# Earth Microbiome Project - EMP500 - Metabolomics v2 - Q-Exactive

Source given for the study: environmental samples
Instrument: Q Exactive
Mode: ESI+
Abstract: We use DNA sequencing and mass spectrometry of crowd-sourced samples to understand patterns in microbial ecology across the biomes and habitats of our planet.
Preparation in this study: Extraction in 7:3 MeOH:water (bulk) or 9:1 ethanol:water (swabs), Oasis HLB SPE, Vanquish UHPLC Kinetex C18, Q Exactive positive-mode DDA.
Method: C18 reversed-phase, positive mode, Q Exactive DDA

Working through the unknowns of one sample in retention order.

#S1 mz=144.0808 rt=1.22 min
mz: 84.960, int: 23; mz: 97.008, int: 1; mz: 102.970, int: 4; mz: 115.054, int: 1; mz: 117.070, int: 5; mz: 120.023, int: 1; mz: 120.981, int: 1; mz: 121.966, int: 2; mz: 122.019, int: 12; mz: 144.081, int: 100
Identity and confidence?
Composition C10H10N+; not identified further. This scan alone may not settle the call.

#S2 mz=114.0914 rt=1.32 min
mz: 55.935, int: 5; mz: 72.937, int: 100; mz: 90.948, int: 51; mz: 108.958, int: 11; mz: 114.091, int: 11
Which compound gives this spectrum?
Best ion formula, uncertain: C6H12NO+. Some main peaks are unassigned, so the spectrum may be mixed.

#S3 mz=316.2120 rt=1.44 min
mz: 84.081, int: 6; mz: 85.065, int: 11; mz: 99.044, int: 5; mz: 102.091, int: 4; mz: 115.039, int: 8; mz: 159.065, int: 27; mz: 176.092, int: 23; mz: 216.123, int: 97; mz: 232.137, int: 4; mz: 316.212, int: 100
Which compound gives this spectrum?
Tentatively COC(=O)CCC(=O)OCCN1C(C)(C)CC(O)CC1(C)C (C16H29NO5, [M+H]+). Confidence 0.65.
Fragment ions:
- 316.212: precursor
- 216.123: C10H18NO4+
- 176.092: C7H14NO4+
- 159.065: C7H11O4+
- 115.039: C5H7O3+
- 102.091: C5H12NO+
- 99.044: C5H7O2+
- 85.065: C5H9O+
- 84.081: C5H10N+
Structure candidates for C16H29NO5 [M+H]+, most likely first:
- COC(=O)CCC(=O)OCCN1C(C)(C)CC(O)CC1(C)C 65%
- C=C(CC(=O)OC)OOCCN1C(C)(C)CC(O)CC1(C)C 6%
- COC(=O)CCC(=O)OCCN1C(C)(C)CCC(O)C1(C)C 3%
- none of these 26%

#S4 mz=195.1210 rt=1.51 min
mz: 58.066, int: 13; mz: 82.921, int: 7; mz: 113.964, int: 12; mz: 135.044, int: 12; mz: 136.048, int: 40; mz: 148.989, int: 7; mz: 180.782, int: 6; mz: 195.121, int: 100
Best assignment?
Best ion formula, uncertain: C11H16NO2+. The selected precursor is its M+1 isotope peak.

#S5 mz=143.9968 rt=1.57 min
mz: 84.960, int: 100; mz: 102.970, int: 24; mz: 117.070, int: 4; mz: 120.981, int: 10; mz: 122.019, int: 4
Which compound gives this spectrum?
Likely inorganic or metal-containing ion. Confidence 0.80.

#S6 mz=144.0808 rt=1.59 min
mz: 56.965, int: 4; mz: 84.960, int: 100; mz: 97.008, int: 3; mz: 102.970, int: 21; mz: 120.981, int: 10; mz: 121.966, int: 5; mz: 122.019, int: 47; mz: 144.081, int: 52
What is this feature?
Composition C10H10N+; not identified further. This scan alone may not settle the call. Some main peaks are unassigned, so the spectrum may be mixed.

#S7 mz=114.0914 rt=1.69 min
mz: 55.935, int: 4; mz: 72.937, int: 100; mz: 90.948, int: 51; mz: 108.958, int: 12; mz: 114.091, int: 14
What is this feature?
Best ion formula, uncertain: C6H12NO+. Some main peaks are unassigned, so the spectrum may be mixed.

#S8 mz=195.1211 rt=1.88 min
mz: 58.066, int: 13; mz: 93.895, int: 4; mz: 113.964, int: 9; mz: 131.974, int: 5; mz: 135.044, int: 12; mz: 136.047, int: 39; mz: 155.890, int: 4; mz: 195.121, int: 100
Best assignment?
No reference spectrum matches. No confident formula. Neutral losses: C3H9N to 136.047. Low-mass fragments fit 58.066 C3H8N+.

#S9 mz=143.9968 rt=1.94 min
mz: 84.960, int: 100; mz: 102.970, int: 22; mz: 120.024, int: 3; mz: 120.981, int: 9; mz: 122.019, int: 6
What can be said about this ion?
Likely inorganic or metal-containing ion. Confidence 0.80.

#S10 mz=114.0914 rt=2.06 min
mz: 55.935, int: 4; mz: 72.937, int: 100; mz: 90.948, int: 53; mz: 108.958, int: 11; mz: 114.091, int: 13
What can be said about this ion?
Best ion formula, uncertain: C6H12NO+. Some main peaks are unassigned, so the spectrum may be mixed.

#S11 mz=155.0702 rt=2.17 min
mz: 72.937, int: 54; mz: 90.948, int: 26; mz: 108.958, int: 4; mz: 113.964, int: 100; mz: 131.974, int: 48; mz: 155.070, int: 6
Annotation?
Composition C8H11O3+; not identified further. Some main peaks are unassigned, so the spectrum may be mixed.

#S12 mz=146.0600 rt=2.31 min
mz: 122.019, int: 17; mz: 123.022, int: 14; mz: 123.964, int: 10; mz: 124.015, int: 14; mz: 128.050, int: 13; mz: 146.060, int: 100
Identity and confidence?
Composition C9H8NO+; not identified further. This scan alone may not settle the call.

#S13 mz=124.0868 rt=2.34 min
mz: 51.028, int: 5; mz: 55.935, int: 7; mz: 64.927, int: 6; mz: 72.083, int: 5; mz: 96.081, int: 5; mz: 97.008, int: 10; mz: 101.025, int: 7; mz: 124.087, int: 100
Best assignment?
Composition C6H10N3+; not identified further. This scan alone may not settle the call.

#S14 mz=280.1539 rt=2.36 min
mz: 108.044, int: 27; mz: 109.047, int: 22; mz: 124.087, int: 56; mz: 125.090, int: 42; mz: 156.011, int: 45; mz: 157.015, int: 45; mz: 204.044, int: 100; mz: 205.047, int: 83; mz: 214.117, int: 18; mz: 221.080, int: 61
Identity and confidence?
Composition C15H22NO4+; not identified further. Some main peaks are unassigned, so the spectrum may be mixed.

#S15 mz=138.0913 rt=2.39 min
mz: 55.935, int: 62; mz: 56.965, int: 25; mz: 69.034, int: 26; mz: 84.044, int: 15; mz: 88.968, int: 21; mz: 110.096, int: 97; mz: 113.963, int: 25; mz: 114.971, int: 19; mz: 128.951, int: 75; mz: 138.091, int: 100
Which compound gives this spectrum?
Composition C8H12NO+; not identified further.

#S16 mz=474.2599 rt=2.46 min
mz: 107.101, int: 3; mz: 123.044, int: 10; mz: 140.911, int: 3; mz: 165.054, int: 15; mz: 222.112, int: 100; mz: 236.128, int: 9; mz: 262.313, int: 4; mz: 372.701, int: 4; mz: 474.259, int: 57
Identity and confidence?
Likely Di-dihydrocaffeoyl spermidine, O=C(CCc1ccc(O)c(O)c1)NCCCCNCCCNC(=O)CCc1ccc(O)c(O)c1 (C25H35N3O6, [M+H]+). Likely class: Phenols. Confidence 0.81.
Fragment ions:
- 474.259: precursor
- 236.128: C13H18NO3+ (piece *CCCCNC(=O)CCc1ccc(O)c(O)c1)
- 222.112: C12H16NO3+ (piece *CCCNC(=O)CCc1ccc(O)c(O)c1)
- 165.054: C9H9O3+ (piece *C(=O)CCc1ccc(O)c(O)c1)
- 123.044: C7H7O2+ (piece *Cc1ccc(O)c(O)c1)
Structure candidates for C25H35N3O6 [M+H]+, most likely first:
- Di-dihydrocaffeoyl spermidine, O=C(CCc1ccc(O)c(O)c1)NCCCCNCCCNC(=O)CCc1ccc(O)c(O)c1 81%
- NCCCCN(CCCNC(=O)CCc1ccc(O)c(O)c1)C(=O)CCc1ccc(O)c(O)c1 6%
- NCCCNCCCCN(C(=O)CCc1ccc(O)c(O)c1)C(=O)CCc1ccc(O)c(O)c1 3%
- NCCCN(CCCCNC(=O)CCc1ccc(O)c(O)c1)C(=O)CCc1ccc(O)c(O)c1 3%
- none of these 7%

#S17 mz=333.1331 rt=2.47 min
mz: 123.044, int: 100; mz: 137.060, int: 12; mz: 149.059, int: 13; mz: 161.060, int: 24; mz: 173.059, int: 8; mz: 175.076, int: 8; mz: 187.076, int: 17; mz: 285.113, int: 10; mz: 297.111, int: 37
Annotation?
Likely formula C18H20O6 ([M+H]+, ion C18H21O6+). Confidence 0.85.
Fragment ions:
- 285.113: C17H17O4+
- 187.076: C12H11O2+
- 175.076: C11H11O2+
- 173.059: C11H9O2+
- 161.060: C10H9O2+
- 149.059: C9H9O2+
- 137.060: C8H9O2+
- 123.044: C7H7O2+
Structure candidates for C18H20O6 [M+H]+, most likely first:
- OCC1C(Cc2ccc(O)c(O)c2)COC1c1ccc(O)c(O)c1 (in silico) 9%
- OCC(=Cc1ccc(O)c(O)c1)C(CO)Cc1ccc(O)c(O)c1 6%
- none of these 85%

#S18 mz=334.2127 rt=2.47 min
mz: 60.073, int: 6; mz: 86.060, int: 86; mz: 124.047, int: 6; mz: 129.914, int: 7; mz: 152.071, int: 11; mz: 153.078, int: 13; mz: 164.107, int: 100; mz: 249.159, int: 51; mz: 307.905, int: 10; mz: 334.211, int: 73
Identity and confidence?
Likely formula C18H27N3O3 ([M+H]+, ion C18H28N3O3+). Confidence 0.80.
Fragment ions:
- 334.211: precursor
- 249.159: C14H21N2O2+
- 164.107: C10H14NO+
- 153.078: C8H11NO2+•
- 152.071: C8H10NO2+
- 86.060: C4H8NO+

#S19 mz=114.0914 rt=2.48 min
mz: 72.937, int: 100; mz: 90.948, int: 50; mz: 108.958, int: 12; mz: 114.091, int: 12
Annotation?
Best ion formula, uncertain: C6H12NO+. Some main peaks are unassigned, so the spectrum may be mixed.

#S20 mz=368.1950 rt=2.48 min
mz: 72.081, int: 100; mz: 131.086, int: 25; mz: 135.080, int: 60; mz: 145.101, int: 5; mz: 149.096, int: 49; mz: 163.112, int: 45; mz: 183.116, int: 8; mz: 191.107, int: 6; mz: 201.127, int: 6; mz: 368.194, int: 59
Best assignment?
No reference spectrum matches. No confident formula. Low-mass fragments fit 163.112 C11H15O+, 149.096 C10H13O+, 145.101 C11H13+, 135.080 C9H11O+, 131.086 C10H11+, 72.081 C4H10N+.

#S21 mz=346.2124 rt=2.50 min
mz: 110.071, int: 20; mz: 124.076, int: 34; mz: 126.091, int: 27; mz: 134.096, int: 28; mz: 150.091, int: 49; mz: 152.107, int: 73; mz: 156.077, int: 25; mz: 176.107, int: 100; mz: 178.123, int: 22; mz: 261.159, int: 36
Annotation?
Best ion formula, uncertain: C19H28N3O3+. Confidence 0.60.
Fragment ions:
- 261.159: C15H21N2O2+
- 178.123: C11H16NO+
- 176.107: C11H14NO+
- 156.077: C6H10N3O2+
- 152.107: C9H14NO+
- 150.091: C9H12NO+
- 134.096: C9H12N+
- 126.091: C7H12NO+
- 124.076: C7H10NO+
- 110.071: C5H8N3+

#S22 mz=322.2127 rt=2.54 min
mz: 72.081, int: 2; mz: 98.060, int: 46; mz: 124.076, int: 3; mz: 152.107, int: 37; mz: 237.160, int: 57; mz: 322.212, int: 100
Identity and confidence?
Likely formula C17H27N3O3 ([M+H]+, ion C17H28N3O3+). Confidence 0.73.
Fragment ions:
- 322.212: precursor
- 237.160: C13H21N2O2+
- 152.107: C9H14NO+
- 124.076: C7H10NO+
- 98.060: C5H8NO+

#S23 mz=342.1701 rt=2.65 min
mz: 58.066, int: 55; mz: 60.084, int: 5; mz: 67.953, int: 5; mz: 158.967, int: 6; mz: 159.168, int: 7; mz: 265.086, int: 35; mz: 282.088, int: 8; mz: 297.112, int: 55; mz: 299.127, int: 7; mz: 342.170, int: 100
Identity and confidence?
Composition C20H24NO4+; not identified further. Likely class: Aporphines. Confidence 1.00.
Fragment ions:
- 342.170: precursor
- 299.127: C18H19O4+
- 297.112: C18H17O4+
- 282.088: C17H14O4+•
- 265.086: C17H13O3+
- 58.066: C3H8N+
Structure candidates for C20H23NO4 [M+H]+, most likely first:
- Magnoflorine, COc1cc2c3c(c1[O-])-c1c(ccc(OC)c1O)CC3[N+](C)(C)CC2 30%
- none of these 70%

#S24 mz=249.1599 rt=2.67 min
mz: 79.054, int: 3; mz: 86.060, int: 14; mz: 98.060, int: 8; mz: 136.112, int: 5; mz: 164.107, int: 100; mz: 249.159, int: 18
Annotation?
Likely formula C14H20N2O2 ([M+H]+, ion C14H21N2O2+). Confidence 0.84.
Fragment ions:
- 249.159: precursor
- 164.107: C10H14NO+
- 136.112: C9H14N+
- 98.060: C5H8NO+
- 86.060: C4H8NO+

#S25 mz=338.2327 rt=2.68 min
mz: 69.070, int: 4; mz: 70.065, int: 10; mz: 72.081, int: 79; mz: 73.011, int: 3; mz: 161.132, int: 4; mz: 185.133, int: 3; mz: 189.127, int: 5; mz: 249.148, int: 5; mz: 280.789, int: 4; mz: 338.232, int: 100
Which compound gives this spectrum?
Likely formula C19H31NO4 ([M+H]+, ion C19H32NO4+). Confidence 0.83.
Fragment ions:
- 338.232: precursor
- 249.148: C15H21O3+
- 189.127: C13H17O+
- 185.133: C14H17+
- 161.132: C12H17+
- 72.081: C4H10N+
- 70.065: C4H8N+
- 69.070: C5H9+

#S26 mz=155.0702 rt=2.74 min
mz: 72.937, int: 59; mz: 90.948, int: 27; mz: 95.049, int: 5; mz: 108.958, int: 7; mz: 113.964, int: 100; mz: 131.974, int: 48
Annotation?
Composition C8H11O3+; not identified further. May be an in-source fragment. Some main peaks are unassigned, so the spectrum may be mixed.

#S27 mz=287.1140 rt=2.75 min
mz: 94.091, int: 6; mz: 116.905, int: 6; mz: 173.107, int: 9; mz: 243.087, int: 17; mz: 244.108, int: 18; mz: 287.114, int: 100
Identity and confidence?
Tentatively 10-(2-hydroxyethyl)-7,8-dimethylbenzo[g]pteridine-2,4-dione, Cc1cc2nc3c(=O)[nH]c(=O)nc-3n(CCO)c2cc1C (C14H14N4O3, [M+H]+). Confidence 0.66.
Fragment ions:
- 287.114: precursor
- 244.108: C13H14N3O2+
- 243.087: C12H11N4O2+
- 173.107: C11H13N2+
Structure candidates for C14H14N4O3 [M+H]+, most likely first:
- 10-(2-hydroxyethyl)-7,8-dimethylbenzo[g]pteridine-2,4-dione, Cc1cc2nc3c(=O)[nH]c(=O)nc-3n(CCO)c2cc1C 66%
- none of these 34%

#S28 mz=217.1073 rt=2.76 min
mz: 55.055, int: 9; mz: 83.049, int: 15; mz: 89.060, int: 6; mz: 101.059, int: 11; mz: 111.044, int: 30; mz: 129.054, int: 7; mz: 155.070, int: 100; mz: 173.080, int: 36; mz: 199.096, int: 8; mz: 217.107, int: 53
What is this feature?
Tentatively Lactone G (AA-DEG), O=C1CCCCC(=O)OCCOCCO1 (C10H16O5, [M+H]+). Confidence 0.61.
Fragment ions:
- 217.107: precursor
- 199.096: C10H15O4+
- 173.080: C8H13O4+
- 155.070: C8H11O3+
- 129.054: C6H9O3+
- 111.044: C6H7O2+
- 101.059: C5H9O2+
- 89.060: C4H9O2+
- 83.049: C5H7O+
- 55.055: C4H7+
Structure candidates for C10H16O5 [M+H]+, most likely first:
- Lactone G (AA-DEG), O=C1CCCCC(=O)OCCOCCO1 61%
- none of these 39%

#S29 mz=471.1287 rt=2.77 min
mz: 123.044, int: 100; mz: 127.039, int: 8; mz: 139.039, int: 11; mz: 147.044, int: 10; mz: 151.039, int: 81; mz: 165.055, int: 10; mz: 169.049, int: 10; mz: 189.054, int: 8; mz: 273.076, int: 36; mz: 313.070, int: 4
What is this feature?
Best ion formula, uncertain: C24H23O10+. Confidence 0.82.
Fragment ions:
- 313.070: C17H13O6+
- 273.076: C15H13O5+
- 189.054: C11H9O3+
- 169.049: C8H9O4+
- 165.055: C9H9O3+
- 151.039: C8H7O3+
- 147.044: C9H7O2+
- 139.039: C7H7O3+
- 127.039: C6H7O3+
- 123.044: C7H7O2+

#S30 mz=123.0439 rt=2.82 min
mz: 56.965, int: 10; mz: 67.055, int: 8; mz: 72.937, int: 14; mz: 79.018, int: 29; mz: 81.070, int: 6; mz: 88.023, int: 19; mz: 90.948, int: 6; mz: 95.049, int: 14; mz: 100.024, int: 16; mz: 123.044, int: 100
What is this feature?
Likely formula C7H6O2 ([M+H]+, ion C7H7O2+).
